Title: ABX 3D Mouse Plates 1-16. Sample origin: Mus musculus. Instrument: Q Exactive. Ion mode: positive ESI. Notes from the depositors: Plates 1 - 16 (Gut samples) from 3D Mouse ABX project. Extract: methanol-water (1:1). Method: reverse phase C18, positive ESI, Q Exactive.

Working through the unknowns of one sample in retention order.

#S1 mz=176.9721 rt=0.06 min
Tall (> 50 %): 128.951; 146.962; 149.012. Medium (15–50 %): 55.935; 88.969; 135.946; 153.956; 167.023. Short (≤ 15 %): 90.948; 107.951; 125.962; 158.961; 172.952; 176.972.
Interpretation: Reads as inorganic or metal-containing ion. (p = 0.80)

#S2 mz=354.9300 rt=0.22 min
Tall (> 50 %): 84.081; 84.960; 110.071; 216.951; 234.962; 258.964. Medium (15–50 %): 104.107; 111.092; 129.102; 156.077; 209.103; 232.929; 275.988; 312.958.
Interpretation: Reads as metal adduct ion. (p = 0.52)

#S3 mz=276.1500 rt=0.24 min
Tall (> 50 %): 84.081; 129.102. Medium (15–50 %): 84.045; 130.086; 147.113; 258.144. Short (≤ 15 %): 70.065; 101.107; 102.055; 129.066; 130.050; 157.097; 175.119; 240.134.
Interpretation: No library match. Formula: undetermined. Low-mass fragments fit 157.097 C7H13N2O2+, 147.113 C6H15N2O2+, 129.102 C6H13N2O+, 129.066 C5H9N2O2+, 101.107 C5H13N2+, 84.081 C5H10N+, 70.065 C4H8N+. Often a marker: 84.081 (lysine or pipecolate immonium); isomers are possible.

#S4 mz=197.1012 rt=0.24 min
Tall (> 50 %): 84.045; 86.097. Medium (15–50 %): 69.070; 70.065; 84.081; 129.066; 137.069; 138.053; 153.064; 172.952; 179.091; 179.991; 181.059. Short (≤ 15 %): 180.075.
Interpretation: Likely Arginine, NC(N)=NCCCC(N)C(=O)O (C6H14N4O2, [M+Na]+). Class: Carboxylic acids and derivatives. (p = 0.87).
Assigned peaks: 70.065 C4H8N+ (C2H6N3NaO2 lost); 84.045 C4H6NO+ (C2H8N3NaO lost); 84.081 C5H10N+ (CH4N3NaO2 lost); 86.097 C5H12N+ (CH2N3NaO2 lost); 129.066 C5H9N2O2+ (CH5N2Na lost); 137.069 C5H10N2NaO+ (CH4N2O lost); 138.053 C5H9NNaO2+ (CH5N3 lost); 153.064 C5H10N2NaO2+ (CH4N2 lost); 179.091 C6H12N4NaO+ (H2O lost); 180.075 C6H11N3NaO2+ (NH3 lost)
Possible structures for C6H14N4O2 [M+Na]+ (probability): Arginine, NC(N)=NCCCC(N)C(=O)O, p=0.87; other, p=0.13

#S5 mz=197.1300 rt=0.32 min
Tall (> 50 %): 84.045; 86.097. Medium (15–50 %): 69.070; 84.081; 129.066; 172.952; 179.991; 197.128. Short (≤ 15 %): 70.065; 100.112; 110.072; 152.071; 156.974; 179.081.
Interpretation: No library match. Formula: undetermined. Low-mass fragments fit 152.071 C8H10NO2+, 129.066 C5H9N2O2+, 100.112 C6H14N+, 86.097 C5H12N+, 84.081 C5H10N+, 84.045 C4H6NO+, 70.065 C4H8N+, 69.070 C5H9+. Often a marker: 86.097 (leucine or isoleucine immonium), 84.081 (lysine or pipecolate immonium), 84.045 (glutamate or glutamine fragment); isomers are possible.

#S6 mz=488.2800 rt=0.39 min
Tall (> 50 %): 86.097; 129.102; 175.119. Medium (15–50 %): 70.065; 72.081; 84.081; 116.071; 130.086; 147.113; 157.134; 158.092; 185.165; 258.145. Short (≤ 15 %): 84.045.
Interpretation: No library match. Formula: undetermined. Low-mass fragments fit 158.092 C6H12N3O2+, 157.134 C8H17N2O+, 147.113 C6H15N2O2+, 130.086 C6H12NO2+, 129.102 C6H13N2O+, 116.071 C5H10NO2+, 86.097 C5H12N+, 84.081 C5H10N+, 84.045 C4H6NO+, 72.081 C4H10N+, 70.065 C4H8N+. Often a marker: 86.097 (leucine or isoleucine immonium), 84.081 (lysine or pipecolate immonium), 70.065 (proline immonium); isomers are possible.

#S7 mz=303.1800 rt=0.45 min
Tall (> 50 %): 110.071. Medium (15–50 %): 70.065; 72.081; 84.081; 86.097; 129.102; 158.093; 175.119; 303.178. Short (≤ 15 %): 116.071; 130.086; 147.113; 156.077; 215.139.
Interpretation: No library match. Formula candidates: C16H23N4O2+ (score 0.43, explains 93%). Low-mass fragments fit 158.093 C6H12N3O2+, 156.077 C6H10N3O2+, 147.113 C6H15N2O2+, 130.086 C6H12NO2+, 129.102 C6H13N2O+, 116.071 C5H10NO2+, 110.071 C5H8N3+, 86.097 C5H12N+, 84.081 C5H10N+, 72.081 C4H10N+, 70.065 C4H8N+. Often a marker: 110.071 (histidine immonium), 86.097 (leucine or isoleucine immonium), 84.081 (lysine or pipecolate immonium); isomers are possible.

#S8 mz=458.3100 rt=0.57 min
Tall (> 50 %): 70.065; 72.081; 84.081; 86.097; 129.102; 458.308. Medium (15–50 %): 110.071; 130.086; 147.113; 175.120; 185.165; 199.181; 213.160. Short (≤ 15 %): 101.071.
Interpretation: C20H40N7O5+; most likely C20H39N7O5 as [M+H]+. No structure assigned. A better scan would help confirm this. (p = 0.76).
Assigned peaks: 70.065 C4H8N+; 72.081 C4H10N+; 84.081 C5H10N+; 86.097 C5H12N+; 101.071 C4H9N2O+; 110.071 C5H8N3+; 129.102 C6H13N2O+; 130.086 C6H12NO2+; 147.113 C6H15N2O2+; 175.120 C6H15N4O2+; 185.165 C10H21N2O+; 199.181 C11H23N2O+; 213.160 C11H21N2O2+; 458.308 C20H40N7O5+ (precursor)

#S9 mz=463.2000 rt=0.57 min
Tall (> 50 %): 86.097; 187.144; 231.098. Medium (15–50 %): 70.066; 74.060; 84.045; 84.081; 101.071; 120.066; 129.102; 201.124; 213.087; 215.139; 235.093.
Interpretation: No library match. Formula: undetermined. Low-mass fragments fit 129.102 C6H13N2O+, 120.066 C4H10NO3+, 101.071 C4H9N2O+, 86.097 C5H12N+, 84.081 C5H10N+, 84.045 C4H6NO+, 74.060 C3H8NO+, 70.066 C4H8N+. Often a marker: 86.097 (leucine or isoleucine immonium), 84.081 (lysine or pipecolate immonium), 84.045 (glutamate or glutamine fragment); isomers are possible.

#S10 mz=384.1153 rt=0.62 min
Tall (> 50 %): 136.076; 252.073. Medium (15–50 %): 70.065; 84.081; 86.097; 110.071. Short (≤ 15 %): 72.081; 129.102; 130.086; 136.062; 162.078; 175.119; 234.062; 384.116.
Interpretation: Likely S-N6-succinyladenosine, O=C(O)CC(Nc1ncnc2c1ncn2C1OC(CO)C(O)C1O)C(=O)O (C14H17N5O8, [M+H]+). (p = 0.77).
Assigned peaks: 70.065 C4H8N+; 72.081 C4H10N+; 84.081 C5H10N+; 86.097 C5H12N+; 110.071 C5H8N3+; 129.102 C6H13N2O+; 130.086 C6H12NO2+; 136.062 C5H6N5+ protonated adenine; 136.076 C8H10NO+; 162.078 C7H8N5+; 234.062 C9H8N5O3+ (C5H10O5 lost); 252.073 C9H10N5O4+ (*n1cnc2c(NC(CC(=O)O)C(=O)O)ncnc21); 384.116 C14H18N5O8+ (precursor)
Possible structures for C14H17N5O8 [M+H]+ (probability): S-N6-succinyladenosine, O=C(O)CC(Nc1ncnc2c1ncn2C1OC(CO)C(O)C1O)C(=O)O, p=0.77; other, p=0.23

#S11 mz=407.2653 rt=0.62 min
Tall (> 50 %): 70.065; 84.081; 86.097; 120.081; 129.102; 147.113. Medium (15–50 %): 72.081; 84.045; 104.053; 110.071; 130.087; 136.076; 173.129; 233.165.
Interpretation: Tentatively FIK, CCC(C)C(NC(=O)C(N)Cc1ccccc1)C(=O)NC(CCCCN)C(=O)O or a related isomer (C21H34N4O4, [M+H]+). Class: Polypeptides. (p = 0.53).
Assigned peaks: 70.065 C4H8N+; 72.081 C4H10N+; 84.045 C4H6NO+; 84.081 C5H10N+; 86.097 C5H12N+; 110.071 C5H8N3+; 120.081 C8H10N+; 129.102 C6H13N2O+; 130.087 C6H12NO2+; 136.076 C8H10NO+; 147.113 C6H15N2O2+; 173.129 C8H17N2O2+; 233.165 C14H21N2O+ (C7H14N2O3 lost)
Possible structures for C21H34N4O4 [M+H]+ (probability): phenylalanylleucyllysine, CC(C)CC(NC(=O)C(N)Cc1ccccc1)C(=O)NC(CCCCN)C(=O)O, p=0.19; FIK, CCC(C)C(NC(=O)C(N)Cc1ccccc1)C(=O)NC(CCCCN)C(=O)O, p=0.13; leucylphenylalanyllysine, CC(C)CC(N)C(=O)NC(Cc1ccccc1)C(=O)NC(CCCCN)C(=O)O, p=0.03; other, p=0.65

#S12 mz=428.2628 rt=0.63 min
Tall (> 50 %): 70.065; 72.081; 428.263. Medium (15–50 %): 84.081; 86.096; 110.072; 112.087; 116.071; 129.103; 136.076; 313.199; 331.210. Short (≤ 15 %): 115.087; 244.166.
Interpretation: C18H34N7O5+; most likely C18H33N7O5 as [M+H]+. No structure assigned. (p = 0.81).
Assigned peaks: 70.065 C4H8N+; 72.081 C4H10N+; 84.081 C5H10N+; 86.096 C5H12N+; 110.072 C5H8N3+; 112.087 C5H10N3+; 115.087 C5H11N2O+; 116.071 C5H10NO2+; 129.103 C6H13N2O+; 136.076 C8H10NO+; 244.166 C11H22N3O3+ (C7H12N4O2 lost); 313.199 C13H25N6O3+ (C5H9NO2 lost); 331.210 C13H27N6O4+ (C5H7NO lost); 428.263 C18H34N7O5+ (precursor)
Possible structures for C18H33N7O5 [M+H]+ (probability): CC(C)C(N)C(=O)NCC(=O)NC(CCCNC(=N)N)C(=O)N1CCCC1C(=O)O (in silico), p=0.10; other, p=0.90

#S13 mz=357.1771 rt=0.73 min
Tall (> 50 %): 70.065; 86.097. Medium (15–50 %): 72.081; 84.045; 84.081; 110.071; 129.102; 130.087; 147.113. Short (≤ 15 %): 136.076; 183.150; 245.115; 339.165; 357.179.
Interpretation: Tentative composition C15H25N4O6+. (p = 0.70).
Assigned peaks: 70.065 C4H8N+; 72.081 C4H10N+; 84.045 C4H6NO+; 84.081 C5H10N+; 86.097 C5H12N+; 110.071 C5H8N3+; 129.102 C6H13N2O+; 130.087 C6H12NO2+; 136.076 C8H10NO+; 147.113 C6H15N2O2+; 183.150 C10H19N2O+ (C5H6N2O5 lost); 357.179 C15H25N4O6+ (precursor)

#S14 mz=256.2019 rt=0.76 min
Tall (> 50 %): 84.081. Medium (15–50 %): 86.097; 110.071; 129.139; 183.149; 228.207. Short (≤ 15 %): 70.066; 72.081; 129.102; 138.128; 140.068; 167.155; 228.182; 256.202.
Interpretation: Tentative composition C13H26N3O2+. (p = 0.71).
Assigned peaks: 70.066 C4H8N+ (C9H18N2O2 lost); 72.081 C4H10N+ (C9H16N2O2 lost); 84.081 C5H10N+ (C8H16N2O2 lost); 86.097 C5H12N+ (C8H14N2O2 lost); 110.071 C5H8N3+ (C8H18O2 lost); 129.102 C6H13N2O+ (C7H13NO lost); 129.139 C7H17N2+ (C6H9NO2 lost); 138.128 C9H16N+ (C4H10N2O2 lost); 167.155 C10H19N2+ (C3H7NO2 lost); 183.149 C10H19N2O+ (C3H7NO lost); 228.207 C12H26N3O+ (CO lost); 256.202 C13H26N3O2+ (precursor)

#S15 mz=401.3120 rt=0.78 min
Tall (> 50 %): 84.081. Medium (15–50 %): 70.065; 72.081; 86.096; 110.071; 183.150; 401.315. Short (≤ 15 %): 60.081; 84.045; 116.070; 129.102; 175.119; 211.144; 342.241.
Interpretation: Tentative composition C20H41N4O4+. (p = 0.74).
Assigned peaks: 60.081 C3H10N+; 70.065 C4H8N+; 72.081 C4H10N+; 84.045 C4H6NO+; 84.081 C5H10N+; 86.096 C5H12N+; 110.071 C5H8N3+; 116.070 C5H10NO2+; 129.102 C6H13N2O+; 175.119 C6H15N4O2+; 211.144 C11H19N2O2+ (C9H22N2O2 lost); 401.315 C20H41N4O4+ (precursor)

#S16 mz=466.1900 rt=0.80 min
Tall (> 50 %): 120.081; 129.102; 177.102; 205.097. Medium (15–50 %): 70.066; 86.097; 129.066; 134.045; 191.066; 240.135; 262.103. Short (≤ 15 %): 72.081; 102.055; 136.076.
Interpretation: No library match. Formula: undetermined. Low-mass fragments fit 136.076 C8H10NO+, 129.102 C6H13N2O+, 129.066 C5H9N2O2+, 120.081 C8H10N+, 102.055 C4H8NO2+, 86.097 C5H12N+, 72.081 C4H10N+, 70.066 C4H8N+. Often a marker: 120.081 (phenylalanine immonium), 86.097 (leucine or isoleucine immonium), 70.066 (proline immonium); isomers are possible.

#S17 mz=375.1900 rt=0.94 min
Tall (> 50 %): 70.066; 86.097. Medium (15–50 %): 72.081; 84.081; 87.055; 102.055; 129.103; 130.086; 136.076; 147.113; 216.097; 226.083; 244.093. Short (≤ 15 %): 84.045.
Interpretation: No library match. Formula: undetermined. Low-mass fragments fit 147.113 C6H15N2O2+, 136.076 C8H10NO+, 130.086 C6H12NO2+, 129.103 C6H13N2O+, 102.055 C4H8NO2+, 87.055 C3H7N2O+, 86.097 C5H12N+, 84.081 C5H10N+, 84.045 C4H6NO+, 72.081 C4H10N+, 70.066 C4H8N+. Often a marker: 136.076 (tyrosine immonium), 86.097 (leucine or isoleucine immonium), 84.081 (lysine or pipecolate immonium); isomers are possible.

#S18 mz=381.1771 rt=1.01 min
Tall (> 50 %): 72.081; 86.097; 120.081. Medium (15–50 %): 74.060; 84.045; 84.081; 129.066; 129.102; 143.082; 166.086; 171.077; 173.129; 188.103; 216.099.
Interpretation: C17H25N4O6+; most likely C17H24N4O6 as [M+H]+. No structure assigned. A better scan would help confirm this. (p = 0.83).
Assigned peaks: 72.081 C4H10N+; 74.060 C3H8NO+; 84.045 C4H6NO+; 84.081 C5H10N+; 86.097 C5H12N+; 120.081 C8H10N+; 129.066 C5H9N2O2+; 129.102 C6H13N2O+; 143.082 C6H11N2O2+; 166.086 C9H12NO2+; 171.077 C7H11N2O3+; 173.129 C8H17N2O2+; 188.103 C7H14N3O3+ (C10H11NO3 lost); 216.099 C8H14N3O4+ (C9H11NO2 lost)

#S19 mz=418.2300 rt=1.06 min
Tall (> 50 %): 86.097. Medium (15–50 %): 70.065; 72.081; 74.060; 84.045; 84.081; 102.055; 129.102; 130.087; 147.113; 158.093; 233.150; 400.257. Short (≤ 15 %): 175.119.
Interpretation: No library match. Formula candidates: C17H32N5O7+ (score 0.11, explains 95%). Low-mass fragments fit 158.093 C6H12N3O2+, 147.113 C6H15N2O2+, 130.087 C6H12NO2+, 129.102 C6H13N2O+, 102.055 C4H8NO2+, 86.097 C5H12N+, 84.081 C5H10N+, 84.045 C4H6NO+, 74.060 C3H8NO+, 72.081 C4H10N+, 70.065 C4H8N+. Often a marker: 86.097 (leucine or isoleucine immonium), 84.081 (lysine or pipecolate immonium), 84.045 (glutamate or glutamine fragment); isomers are possible.

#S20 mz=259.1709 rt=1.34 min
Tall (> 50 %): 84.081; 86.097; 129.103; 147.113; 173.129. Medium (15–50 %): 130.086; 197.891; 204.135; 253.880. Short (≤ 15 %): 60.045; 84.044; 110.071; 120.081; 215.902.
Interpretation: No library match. Formula: undetermined. Low-mass fragments fit 110.071 C5H8N3+.

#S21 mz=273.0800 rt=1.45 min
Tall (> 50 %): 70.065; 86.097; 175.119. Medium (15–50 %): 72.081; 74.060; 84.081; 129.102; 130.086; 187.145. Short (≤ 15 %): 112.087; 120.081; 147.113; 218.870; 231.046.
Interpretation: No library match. Formula: undetermined. Low-mass fragments fit 120.081 C8H10N+, 72.081 C4H10N+, 70.065 C4H8N+. Often a marker: 70.065 (proline immonium); isomers are possible.

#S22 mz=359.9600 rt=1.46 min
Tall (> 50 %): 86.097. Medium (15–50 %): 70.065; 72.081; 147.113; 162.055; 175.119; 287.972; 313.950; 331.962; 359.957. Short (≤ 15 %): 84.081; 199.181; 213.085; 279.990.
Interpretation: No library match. Formula: undetermined. Low-mass fragments fit 147.113 C6H15N2O2+, 86.097 C5H12N+, 84.081 C5H10N+, 72.081 C4H10N+, 70.065 C4H8N+. Often a marker: 86.097 (leucine or isoleucine immonium), 70.065 (proline immonium); isomers are possible.

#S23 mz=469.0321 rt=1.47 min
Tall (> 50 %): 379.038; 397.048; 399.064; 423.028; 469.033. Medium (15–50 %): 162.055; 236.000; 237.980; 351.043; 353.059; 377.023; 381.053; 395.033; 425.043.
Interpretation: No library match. Formula candidates: C15H12F3N2O12+ (score 0.18, explains 93%); C18H11F2N2O11+ (score 0.17, explains 93%); C21H13N2O9S+ (score 0.14, explains 93%). Losses from the precursor: CO2 to 425.043, CH2O2 to 423.028, C2H2O3 to 395.033.

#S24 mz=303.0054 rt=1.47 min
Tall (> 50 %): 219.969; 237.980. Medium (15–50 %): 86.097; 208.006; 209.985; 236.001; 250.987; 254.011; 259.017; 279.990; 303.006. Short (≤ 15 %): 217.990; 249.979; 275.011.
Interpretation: Reads as iron adduct ion (FeC12H11N2O4+). (p = 0.75)

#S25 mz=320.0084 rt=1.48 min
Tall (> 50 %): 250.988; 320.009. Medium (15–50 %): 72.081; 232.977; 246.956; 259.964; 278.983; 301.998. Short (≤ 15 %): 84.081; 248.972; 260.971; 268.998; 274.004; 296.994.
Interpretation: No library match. Formula candidates: C12H12Cl2NO5+ (score 0.70, explains 89%). Top candidate: [M+H]+ of C12H11Cl2NO5. If C12H12Cl2NO5+: peaks explained: 301.998 C12H10Cl2NO4+, 278.983 C10H9Cl2O5+, 274.004 C11H10Cl2NO3+, 260.971 C10H7Cl2O4+, 250.988 C9H9Cl2O4+, 248.972 C9H7Cl2O4+, 246.956 C9H5Cl2O4+, 232.977 C9H7Cl2O3+, 84.081 C5H10N+, 72.081 C4H10N+. Losses from the precursor: H2O to 301.998, CH2O2 to 274.004.

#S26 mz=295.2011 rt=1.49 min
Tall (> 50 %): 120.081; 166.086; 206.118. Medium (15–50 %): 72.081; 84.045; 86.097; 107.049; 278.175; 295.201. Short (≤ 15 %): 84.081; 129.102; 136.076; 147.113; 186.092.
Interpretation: The ion is C16H27N2O3+. A better scan would help confirm this. (p = 0.91).
Assigned peaks: 72.081 C4H10N+; 84.045 C4H6NO+; 84.081 C5H10N+; 86.097 C5H12N+; 107.049 C7H7O+ (C9H20N2O2 lost); 120.081 C8H10N+ (C8H17NO3 lost); 129.102 C6H13N2O+ (C10H14O2 lost); 136.076 C8H10NO+ (C8H17NO2 lost); 147.113 C6H15N2O2+ (C10H12O lost); 166.086 C9H12NO2+ (C7H15NO lost); 206.118 C12H16NO2+ (C4H11NO lost); 278.175 C16H24NO3+ (NH3 lost); 295.201 C16H27N2O3+ (precursor)

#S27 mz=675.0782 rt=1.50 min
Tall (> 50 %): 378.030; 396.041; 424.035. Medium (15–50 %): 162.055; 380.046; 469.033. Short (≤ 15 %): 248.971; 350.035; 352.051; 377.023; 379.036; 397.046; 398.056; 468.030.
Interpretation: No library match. Formula candidates: C24H23N2O21+ (score 0.13, explains 86%).

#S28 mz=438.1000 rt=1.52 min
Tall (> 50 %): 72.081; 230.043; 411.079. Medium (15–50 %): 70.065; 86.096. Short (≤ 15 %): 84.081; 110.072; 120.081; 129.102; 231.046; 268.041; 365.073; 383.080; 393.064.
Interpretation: Tentative composition C17H21NNaO11+. This ion alone may not settle the call. (p = 0.63).
Assigned peaks: 70.065 C4H8N+; 72.081 C4H10N+; 84.081 C5H10N+; 86.096 C5H12N+; 120.081 C8H10N+; 230.043 C10H9NNaO4+; 411.079 C15H18NNaO11+•

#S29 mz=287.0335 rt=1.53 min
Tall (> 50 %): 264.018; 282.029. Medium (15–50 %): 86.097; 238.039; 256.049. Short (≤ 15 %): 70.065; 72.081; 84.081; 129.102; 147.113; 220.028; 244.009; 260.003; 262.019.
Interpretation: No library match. Formula: undetermined. Low-mass fragments fit 86.097 C5H12N+, 84.081 C5H10N+, 72.081 C4H10N+, 70.065 C4H8N+. Often a marker: 86.097 (leucine or isoleucine immonium); isomers are possible.
